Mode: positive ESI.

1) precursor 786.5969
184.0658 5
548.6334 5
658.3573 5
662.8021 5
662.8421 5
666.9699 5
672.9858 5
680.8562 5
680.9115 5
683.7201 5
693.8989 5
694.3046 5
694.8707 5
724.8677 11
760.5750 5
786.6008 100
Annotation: Tentative composition C44H85NO8P+. It comes off at 0.4 min.

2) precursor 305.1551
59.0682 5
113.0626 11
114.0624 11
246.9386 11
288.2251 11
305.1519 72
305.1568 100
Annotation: Tentative composition C12H26NaO7+. This ion alone may not settle the call. It comes off at 2.5 min.

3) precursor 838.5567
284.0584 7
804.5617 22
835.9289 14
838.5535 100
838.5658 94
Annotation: Tentative composition C46H81NO10P+. A better scan would help confirm this. It comes off at 5.7 min.

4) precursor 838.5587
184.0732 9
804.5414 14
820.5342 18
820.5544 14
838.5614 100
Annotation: Tentative composition C46H81NO10P+. It comes off at 5.7 min.

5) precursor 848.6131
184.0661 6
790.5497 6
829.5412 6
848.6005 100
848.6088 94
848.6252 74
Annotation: Tentative composition C49H87NO8P+. Estimated probability 0.63. It comes off at 8.6 min.

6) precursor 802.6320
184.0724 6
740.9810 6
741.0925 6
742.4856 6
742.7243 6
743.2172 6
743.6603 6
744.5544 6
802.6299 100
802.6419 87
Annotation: Likely formula C45H88NO8P ([M+H]+, ion C45H89NO8P+). It comes off at 11.5 min.

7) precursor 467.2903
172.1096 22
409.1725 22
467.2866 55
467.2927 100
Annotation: Tentative composition C28H39N2O4+. Estimated probability 0.54. It comes off at 17.1 min.

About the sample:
Sample origin: Homo sapiens
Preparation in this study: Plasma lipid extraction; UPLC (ACQUITY H-Class) coupled to TripleTOF 5600 mass spectrometer.
Study design: Plasma lipidomics of women with cervical intraepithelial neoplasia grades 1 and 2/3, cervical cancer, and healthy controls. The study asks how plasma lipids change along progression from normal to precancer to cancer.
Material: plasma
Project: Comparable plasma lipid changes in patients with high-grade cervical intraepithelial neoplasia and patients with cervical cancer
